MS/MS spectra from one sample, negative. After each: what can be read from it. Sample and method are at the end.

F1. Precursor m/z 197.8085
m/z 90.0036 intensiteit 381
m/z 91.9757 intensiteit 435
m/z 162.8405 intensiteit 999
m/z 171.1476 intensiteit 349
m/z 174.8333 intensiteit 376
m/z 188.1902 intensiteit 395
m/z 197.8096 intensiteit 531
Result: Likely inorganic or metal-containing ion. This scan alone may not settle the call. Eluted at 6 s. Energy setting: 53.

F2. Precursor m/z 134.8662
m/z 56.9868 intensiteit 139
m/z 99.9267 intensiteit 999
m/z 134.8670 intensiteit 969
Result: Likely inorganic or metal-containing ion. This scan alone may not settle the call. The spectrum may be mixed. Eluted at 12 s. Energy setting: 53.

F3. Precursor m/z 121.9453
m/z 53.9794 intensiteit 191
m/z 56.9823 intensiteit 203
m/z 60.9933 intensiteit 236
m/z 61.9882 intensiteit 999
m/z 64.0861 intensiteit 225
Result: Likely inorganic or metal-containing ion. Eluted at 16 s. Energy setting: 53.

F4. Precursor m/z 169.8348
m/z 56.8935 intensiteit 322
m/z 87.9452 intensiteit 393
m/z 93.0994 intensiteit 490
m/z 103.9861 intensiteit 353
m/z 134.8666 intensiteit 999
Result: Likely inorganic or metal-containing ion. Eluted at 16 s. Energy setting: 53.

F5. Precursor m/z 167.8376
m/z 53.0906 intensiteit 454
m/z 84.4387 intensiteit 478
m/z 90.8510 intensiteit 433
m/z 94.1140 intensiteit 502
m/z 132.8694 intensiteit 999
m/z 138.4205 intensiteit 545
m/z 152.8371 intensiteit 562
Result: Likely inorganic or metal-containing ion. This scan alone may not settle the call. Eluted at 16 s. Energy setting: 53.

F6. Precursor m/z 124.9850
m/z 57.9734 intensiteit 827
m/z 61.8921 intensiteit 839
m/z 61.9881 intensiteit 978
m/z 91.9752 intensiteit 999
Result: Likely inorganic or metal-containing ion. Eluted at 20 s. Energy setting: 53.

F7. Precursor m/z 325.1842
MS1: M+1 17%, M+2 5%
m/z 79.9578 intensiteit 523
m/z 91.9734 intensiteit 533
m/z 108.0766 intensiteit 325
m/z 119.0516 intensiteit 338
m/z 183.0135 intensiteit 744 [C8H7O3S- loss of C10H22]
m/z 283.1222 intensiteit 434
m/z 325.1848 intensiteit 999 [precursor]
Result: Likely formula C18H30O3S ([M-H]-, ion C18H29O3S-). Class: Benzene and substituted derivatives. This scan alone may not settle the call. Eluted at 23 s. Energy setting: 53.
Chance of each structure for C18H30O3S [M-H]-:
4-dodecan-3-ylbenzenesulfonic acid, CCCCCCCCCC(CC)c1ccc(S(=O)(=O)O)cc1, p=0.22
4-dodecan-5-ylbenzenesulfonic acid, CCCCCCCC(CCCC)c1ccc(S(=O)(=O)O)cc1, p=0.12
Dodecylbenzenesulfonic acid, CCCCCCCCCCCCc1ccc(S(=O)(=O)O)cc1, p=0.10
4-dodecan-4-ylbenzenesulfonic acid, CCCCCCCCC(CCC)c1ccc(S(=O)(=O)O)cc1, p=0.04
4-dodecan-6-ylbenzenesulfonic acid, CCCCCCC(CCCCC)c1ccc(S(=O)(=O)O)cc1, p=0.04
not listed, p=0.48

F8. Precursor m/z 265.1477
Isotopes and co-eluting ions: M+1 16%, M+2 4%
m/z 61.9434 intensiteit 155
m/z 75.9475 intensiteit 164
m/z 79.9576 intensiteit 275
m/z 96.9608 intensiteit 999 [HO4S- loss of C12H24]
m/z 151.1174 intensiteit 171
m/z 208.0810 intensiteit 182
m/z 234.8703 intensiteit 185
Result: Likely formula C12H26O4S ([M-H]-, ion C12H25O4S-). Class: Organic sulfuric acids and derivatives. Eluted at 23 s. Energy setting: 53.
Chance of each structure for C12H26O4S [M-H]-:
Dodecyl sulfate, CCCCCCCCCCCCOS(=O)(=O)O, p=0.30
not listed, p=0.70

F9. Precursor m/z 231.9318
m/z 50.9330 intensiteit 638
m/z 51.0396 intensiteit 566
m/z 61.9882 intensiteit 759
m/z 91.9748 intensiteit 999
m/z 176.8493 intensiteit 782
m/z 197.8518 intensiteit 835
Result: Likely inorganic or metal-containing ion. The spectrum may be mixed. Eluted at 23 s. Energy setting: 53.

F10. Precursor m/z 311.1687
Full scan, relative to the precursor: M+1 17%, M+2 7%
m/z 51.9341 intensiteit 280
m/z 91.9754 intensiteit 431
m/z 119.0513 intensiteit 535 [C8H7O- loss of C9H20O2S]
m/z 131.9903 intensiteit 419
m/z 183.0125 intensiteit 999 [C8H7O3S- loss of C9H20]
m/z 288.1803 intensiteit 376
m/z 311.1683 intensiteit 739 [precursor]
Result: [M-H]- of C17H28O3S; a weak lead is C11-LAS, CCCCCCC(CCCC)c1ccc(S(=O)(=O)O)cc1 or something close to it. This scan alone may not settle the call. Eluted at 24 s. Energy setting: 53.
Chance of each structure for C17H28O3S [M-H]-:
4-undecan-3-ylbenzenesulfonic acid, CCCCCCCCC(CC)c1ccc(S(=O)(=O)O)cc1, p=0.28
C11-LAS, CCCCCCC(CCCC)c1ccc(S(=O)(=O)O)cc1, p=0.05
4-undecan-6-ylbenzenesulfonic acid, CCCCCC(CCCCC)c1ccc(S(=O)(=O)O)cc1, p=0.03
not listed, p=0.64

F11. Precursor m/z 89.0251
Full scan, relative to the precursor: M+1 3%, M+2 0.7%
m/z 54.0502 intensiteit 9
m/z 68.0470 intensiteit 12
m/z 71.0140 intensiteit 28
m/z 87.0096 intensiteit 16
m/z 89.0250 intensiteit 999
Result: Likely formula C3H6O3 ([M-H]-, ion C3H5O3-). Eluted at 30 s. Energy setting: 53.

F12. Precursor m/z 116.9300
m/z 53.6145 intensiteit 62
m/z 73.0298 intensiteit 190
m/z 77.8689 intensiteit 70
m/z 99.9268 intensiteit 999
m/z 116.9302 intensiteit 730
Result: Likely inorganic or metal-containing ion. This scan alone may not settle the call. The spectrum may be mixed. Eluted at 31 s. Energy setting: 53.

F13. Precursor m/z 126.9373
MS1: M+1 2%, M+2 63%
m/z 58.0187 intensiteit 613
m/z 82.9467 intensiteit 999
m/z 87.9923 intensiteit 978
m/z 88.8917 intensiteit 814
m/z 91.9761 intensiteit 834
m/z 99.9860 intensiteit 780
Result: Likely inorganic or metal-containing ion. Eluted at 34 s. Energy setting: 53.

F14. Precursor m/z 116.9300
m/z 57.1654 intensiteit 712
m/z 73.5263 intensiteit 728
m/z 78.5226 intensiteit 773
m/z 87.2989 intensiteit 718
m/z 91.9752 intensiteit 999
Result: Likely inorganic or metal-containing ion. This scan alone may not settle the call. The spectrum may be mixed. Eluted at 34 s. Energy setting: 53.

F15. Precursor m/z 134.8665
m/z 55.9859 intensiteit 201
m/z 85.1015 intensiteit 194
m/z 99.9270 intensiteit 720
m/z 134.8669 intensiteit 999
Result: Likely inorganic or metal-containing ion. The spectrum may be mixed. Eluted at 37 s. Energy setting: 53.

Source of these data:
Organism: Rattus norvegicus
Instrument: Thermo Q Exactive Orbitrap
Material: serum
Time: 3 weeks treatment
Health: control (group housed)
Dose: 15 mg/kg/day
Treatment: fluoxetine
Sample: group: Control
Study: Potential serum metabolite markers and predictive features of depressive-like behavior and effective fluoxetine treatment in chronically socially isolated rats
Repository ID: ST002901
